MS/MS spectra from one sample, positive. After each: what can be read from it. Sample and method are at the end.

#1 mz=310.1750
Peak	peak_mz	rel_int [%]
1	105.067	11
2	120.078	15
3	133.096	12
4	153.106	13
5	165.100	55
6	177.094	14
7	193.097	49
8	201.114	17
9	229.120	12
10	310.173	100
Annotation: Likely formula C15H23N3O4 ([M+H]+, ion C15H24N3O4+). Class: Carboxylic acids and derivatives. A better scan would help confirm this. Retention 205 s.
Annotated peaks: 105.067: C3H9N2O2+ | 133.096: C5H13N2O2+ | 193.097: C10H13N2O2+ | 201.114: C10H17O4+ | 310.173: C15H24N3O4+ (precursor)

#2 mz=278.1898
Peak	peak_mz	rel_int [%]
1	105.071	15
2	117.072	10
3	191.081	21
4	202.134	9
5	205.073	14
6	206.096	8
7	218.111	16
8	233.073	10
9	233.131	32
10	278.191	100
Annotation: Ion formula C20H24N+; adduct and structure open. Retention 248 s.

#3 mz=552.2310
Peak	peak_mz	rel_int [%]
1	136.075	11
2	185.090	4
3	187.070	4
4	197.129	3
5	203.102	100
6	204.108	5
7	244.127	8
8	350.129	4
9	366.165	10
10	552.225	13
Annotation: Tentatively CC(NC(=O)C(N)CC(=O)O)C(=O)NC(Cc1ccc(O)cc1)C(=O)N1CCCC1C(=O)NC(CO)C(=O)O or a related isomer (C24H33N5O10, [M+H]+). Class: Polypeptides. Retention 96 s.
Structure candidates for C24H33N5O10 [M+H]+, most likely first: CC(NC(=O)C(N)CC(=O)O)C(=O)NC(Cc1ccc(O)cc1)C(=O)N1CCCC1C(=O)NC(CO)C(=O)O (52%) | not listed (48%)
Annotated peaks: 136.075: C8H10NO+ | 187.070: C7H11N2O4+ | 203.102: C8H15N2O4+ | 552.225: C24H34N5O10+ (precursor)

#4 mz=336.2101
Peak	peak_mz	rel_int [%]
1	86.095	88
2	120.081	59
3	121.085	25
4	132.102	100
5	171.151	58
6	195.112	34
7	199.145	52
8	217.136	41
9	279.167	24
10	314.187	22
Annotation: By mass alone: 171.151 C9H19N2O+, 86.095 C5H12N+. Commonly read as 86.095 (leucine or isoleucine immonium), though other structures fit. Retention 215 s.

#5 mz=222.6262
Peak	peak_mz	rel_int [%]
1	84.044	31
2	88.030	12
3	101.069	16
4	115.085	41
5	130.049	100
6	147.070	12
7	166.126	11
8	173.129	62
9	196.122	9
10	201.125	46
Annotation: No confident match or formula. Retention 96 s.

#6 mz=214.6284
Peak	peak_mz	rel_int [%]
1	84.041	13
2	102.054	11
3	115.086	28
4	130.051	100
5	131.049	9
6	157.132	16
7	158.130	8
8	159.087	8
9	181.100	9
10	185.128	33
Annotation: Not annotated. Retention 99 s.

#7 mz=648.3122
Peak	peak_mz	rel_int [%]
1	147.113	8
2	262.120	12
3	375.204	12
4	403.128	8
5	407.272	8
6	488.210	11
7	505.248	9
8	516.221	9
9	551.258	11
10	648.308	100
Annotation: Likely formula C31H43N7O7 ([M+Na]+, ion C31H43N7NaO7+). This ion alone may not settle the call. Retention 263 s.

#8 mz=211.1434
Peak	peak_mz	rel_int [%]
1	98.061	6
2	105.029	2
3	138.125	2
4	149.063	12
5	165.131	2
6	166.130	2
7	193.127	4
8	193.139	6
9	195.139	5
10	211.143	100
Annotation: Ion formula C11H19N2O2+; adduct and structure open. A better scan would help confirm this. Retention 248 s.

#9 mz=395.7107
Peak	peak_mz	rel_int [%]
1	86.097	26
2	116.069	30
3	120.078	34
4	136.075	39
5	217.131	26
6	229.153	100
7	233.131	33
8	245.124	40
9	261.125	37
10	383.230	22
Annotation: By mass alone: 116.069 C5H10NO2+, 86.097 C5H12N+. Commonly read as 86.097 (leucine or isoleucine immonium), though other structures fit. Retention 202 s.

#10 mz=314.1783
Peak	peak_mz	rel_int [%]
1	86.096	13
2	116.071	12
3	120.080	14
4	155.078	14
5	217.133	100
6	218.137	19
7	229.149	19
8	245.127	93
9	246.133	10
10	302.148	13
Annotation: By mass alone: 116.071 C5H10NO2+, 86.096 C5H12N+. Retention 185 s.

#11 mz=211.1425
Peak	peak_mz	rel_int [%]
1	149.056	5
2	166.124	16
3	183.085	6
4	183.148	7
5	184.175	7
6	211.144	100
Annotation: Likely formula C11H18N2O2 ([M+H]+, ion C11H19N2O2+). A better scan would help confirm this. Retention 227 s.
Structure candidates for C11H18N2O2 [M+H]+, most likely first: Cyclo(proline-leucine), CC(C)CC1NC(=O)C2CCCN2C1=O (15%) | not listed (85%)
Annotated peaks: 166.124: C10H16NO+ loss of CH3NO | 183.148: C10H19N2O+ loss of CO | 211.144: C11H19N2O2+ (precursor)

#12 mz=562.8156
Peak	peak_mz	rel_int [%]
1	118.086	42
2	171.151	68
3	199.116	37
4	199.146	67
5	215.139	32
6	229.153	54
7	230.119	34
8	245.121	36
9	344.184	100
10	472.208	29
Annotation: By mass alone: 171.151 C9H19N2O+, 118.086 C5H12NO2+. Retention 251 s.

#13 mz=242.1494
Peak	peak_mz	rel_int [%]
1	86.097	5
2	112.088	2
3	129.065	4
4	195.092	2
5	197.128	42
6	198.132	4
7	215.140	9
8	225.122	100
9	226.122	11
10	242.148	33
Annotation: Likely CC(C)CC1NC(=O)C(CCC(N)=O)NC1=O or a close isomer (C11H19N3O3, [M+H]+). Class: Carboxylic acids and derivatives. Retention 106 s.
Structure candidates for C11H19N3O3 [M+H]+, most likely first: CC(C)CC1NC(=O)C(CCC(N)=O)NC1=O (72%) | not listed (28%)
Annotated peaks: 86.097: C5H12N+ | 197.128: C10H17N2O2+ loss of CH3NO | 215.140: C10H19N2O3+ loss of HCN | 225.122: C11H17N2O3+ loss of NH3 | 242.148: C11H20N3O3+ (precursor)

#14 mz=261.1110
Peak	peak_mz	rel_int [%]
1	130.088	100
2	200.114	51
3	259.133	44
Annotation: Best ion formula, uncertain: C15H17O4+. A better scan would help confirm this. Retention 255 s.

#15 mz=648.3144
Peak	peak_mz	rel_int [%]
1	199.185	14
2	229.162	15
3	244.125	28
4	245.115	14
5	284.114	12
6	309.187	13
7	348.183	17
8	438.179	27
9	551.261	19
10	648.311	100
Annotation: Best ion formula, uncertain: C31H43N7NaO7+. This ion alone may not settle the call. Retention 250 s.
Annotated peaks: 229.162: C8H22N4NaO2+ | 648.311: C31H43N7NaO7+ (precursor)

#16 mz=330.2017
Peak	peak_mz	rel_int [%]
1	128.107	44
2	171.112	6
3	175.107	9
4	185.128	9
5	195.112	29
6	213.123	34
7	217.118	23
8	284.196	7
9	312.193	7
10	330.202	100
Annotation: Best ion formula, uncertain: C15H28N3O5+. Retention 158 s.
Annotated peaks: 128.107: C7H14NO+ | 171.112: C8H15N2O2+ | 175.107: C7H15N2O3+ | 185.128: C9H17N2O2+ | 195.112: C10H15N2O2+ | 213.123: C10H17N2O3+ | 217.118: C9H17N2O4+ | 284.196: C14H26N3O3+ loss of CH2O2 | 312.193: C15H26N3O4+ loss of H2O | 330.202: C15H28N3O5+ (precursor)

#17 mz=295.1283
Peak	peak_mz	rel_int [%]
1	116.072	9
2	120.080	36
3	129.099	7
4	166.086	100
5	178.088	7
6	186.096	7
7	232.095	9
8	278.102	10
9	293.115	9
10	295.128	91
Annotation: [M+H]+ of C14H18N2O5; best candidate, uncertain: Glutamylphenylalanine, NC(CCC(=O)NC(Cc1ccccc1)C(=O)O)C(=O)O. Class: Carboxylic acids and derivatives. Retention 112 s.
Structure candidates for C14H18N2O5 [M+H]+, most likely first: Glutamylphenylalanine, NC(CCC(=O)NC(Cc1ccccc1)C(=O)O)C(=O)O (56%) | 4-amino-4-[(1-carboxy-2-phenylethyl)carbamoyl]butanoic acid, NC(CCC(=O)O)C(=O)NC(Cc1ccccc1)C(=O)O (4%) | not listed (40%)
Annotated peaks: 116.072: C5H10NO2+ | 120.080: C8H10N+ | 166.086: C9H12NO2+ | 178.088: C10H12NO2+ | 232.095: C13H14NO3+ loss of CH5NO2 | 278.102: C14H16NO5+ loss of NH3 | 295.128: C14H19N2O5+ (precursor)

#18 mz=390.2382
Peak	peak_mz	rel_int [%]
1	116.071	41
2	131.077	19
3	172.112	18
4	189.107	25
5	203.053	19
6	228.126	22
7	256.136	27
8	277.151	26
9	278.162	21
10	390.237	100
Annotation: Best ion formula, uncertain: C21H32N3O4+. A better scan would help confirm this. Retention 229 s.

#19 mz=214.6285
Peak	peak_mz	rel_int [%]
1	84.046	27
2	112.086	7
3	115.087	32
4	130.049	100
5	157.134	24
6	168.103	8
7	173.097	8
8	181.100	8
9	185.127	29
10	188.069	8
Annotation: Not annotated. Retention 98 s.

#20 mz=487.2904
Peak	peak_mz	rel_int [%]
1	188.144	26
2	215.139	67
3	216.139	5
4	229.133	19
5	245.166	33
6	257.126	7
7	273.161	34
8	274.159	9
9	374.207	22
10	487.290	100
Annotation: Likely formula C26H38N4O5 ([M+H]+, ion C26H39N4O5+). Retention 224 s.
Annotated peaks: 188.144: C13H18N+ | 215.139: C10H19N2O3+ | 216.139: C14H18NO+ | 229.133: C14H17N2O+ | 245.166: C15H21N2O+ | 273.161: C16H21N2O2+ | 487.290: C26H39N4O5+ (precursor)

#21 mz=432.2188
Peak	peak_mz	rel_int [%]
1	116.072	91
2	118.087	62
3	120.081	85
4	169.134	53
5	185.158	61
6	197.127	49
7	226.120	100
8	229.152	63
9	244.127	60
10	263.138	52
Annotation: By mass alone: 118.087 C5H12NO2+, 116.072 C5H10NO2+. Retention 206 s.

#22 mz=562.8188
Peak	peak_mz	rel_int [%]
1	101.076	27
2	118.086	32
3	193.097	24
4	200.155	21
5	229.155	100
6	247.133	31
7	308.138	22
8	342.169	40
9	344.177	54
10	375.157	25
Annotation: By mass alone: 118.086 C5H12NO2+. Retention 252 s.

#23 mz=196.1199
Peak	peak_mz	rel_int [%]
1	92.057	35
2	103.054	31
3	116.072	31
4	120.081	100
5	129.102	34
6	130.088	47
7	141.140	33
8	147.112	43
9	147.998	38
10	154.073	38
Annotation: Mass differences fit C3H6 to 154.073. By mass alone: 141.140 C8H17N2+. Retention 94 s.

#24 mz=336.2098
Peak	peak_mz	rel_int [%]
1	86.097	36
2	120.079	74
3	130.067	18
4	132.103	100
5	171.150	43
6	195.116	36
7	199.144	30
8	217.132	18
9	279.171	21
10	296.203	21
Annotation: By mass alone: 86.097 C5H12N+. Commonly read as 86.097 (leucine or isoleucine immonium), though other structures fit. Retention 213 s.

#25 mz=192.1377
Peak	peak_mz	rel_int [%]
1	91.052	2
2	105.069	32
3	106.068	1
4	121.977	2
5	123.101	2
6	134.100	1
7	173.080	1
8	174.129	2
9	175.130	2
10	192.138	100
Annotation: Ion formula C12H18NO+; adduct and structure open. Class: Benzene and substituted derivatives. A better scan would help confirm this. Retention 105 s.
Annotated peaks: 91.052: C7H7+ | 105.069: C8H9+ loss of C4H9NO | 174.129: C12H16N+ loss of H2O | 192.138: C12H18NO+ (precursor)

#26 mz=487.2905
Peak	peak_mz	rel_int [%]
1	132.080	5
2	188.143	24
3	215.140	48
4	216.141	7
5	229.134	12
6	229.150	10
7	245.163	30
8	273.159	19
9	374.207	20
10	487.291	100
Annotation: Likely formula C26H38N4O5 ([M+H]+, ion C26H39N4O5+). Retention 225 s.
Annotated peaks: 132.080: C9H10N+ | 188.143: C13H18N+ | 215.140: C10H19N2O3+ | 229.134: C14H17N2O+ | 273.159: C16H21N2O2+ | 487.291: C26H39N4O5+ (precursor)

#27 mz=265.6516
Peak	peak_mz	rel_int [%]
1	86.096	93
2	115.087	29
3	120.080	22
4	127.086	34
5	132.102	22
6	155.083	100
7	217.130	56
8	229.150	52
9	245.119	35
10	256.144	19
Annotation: No annotation. Retention 189 s.

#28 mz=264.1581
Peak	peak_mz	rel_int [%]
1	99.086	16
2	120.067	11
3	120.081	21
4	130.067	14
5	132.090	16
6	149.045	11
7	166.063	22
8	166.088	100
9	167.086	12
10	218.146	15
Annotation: [M+H]+ of C15H21NO3, probably Phe-C6:0, CCCCCC(=O)NC(Cc1ccccc1)C(=O)O. Retention 259 s.
Structure candidates for C15H21NO3 [M+H]+, most likely first: Phe-C6:0, CCCCCC(=O)NC(Cc1ccccc1)C(=O)O (71%) | not listed (29%)
Annotated peaks: 120.067: C4H10NO3+ | 120.081: C8H10N+ phenylalanine immonium | 130.067: C9H8N+ | 166.063: C12H8N+ loss of C3H14O3 | 166.088: C9H12NO2+ from *NC(Cc1ccccc1)C(=O)O | 167.086: C13H11+ loss of C2H11NO3

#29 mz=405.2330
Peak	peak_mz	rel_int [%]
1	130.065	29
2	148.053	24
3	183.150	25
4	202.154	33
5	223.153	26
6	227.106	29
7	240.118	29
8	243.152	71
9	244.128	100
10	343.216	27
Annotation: Mass differences fit C8H13NO5 to 202.154. Retention 255 s.

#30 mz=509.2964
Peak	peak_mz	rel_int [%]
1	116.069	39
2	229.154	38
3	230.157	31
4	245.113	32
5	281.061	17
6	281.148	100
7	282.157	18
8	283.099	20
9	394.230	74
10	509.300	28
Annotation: By mass alone: 116.069 C5H10NO2+. Retention 247 s.

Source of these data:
Source: Staphylococcus epidermidis
Mass spectrometer: maXis
Material: bacterial culture supernatant extract
Extract: methanol
Setting: healthy human skin isolate
Medium: Tryptic Soy Broth
Study: Staphylococcus healthy skin isolates
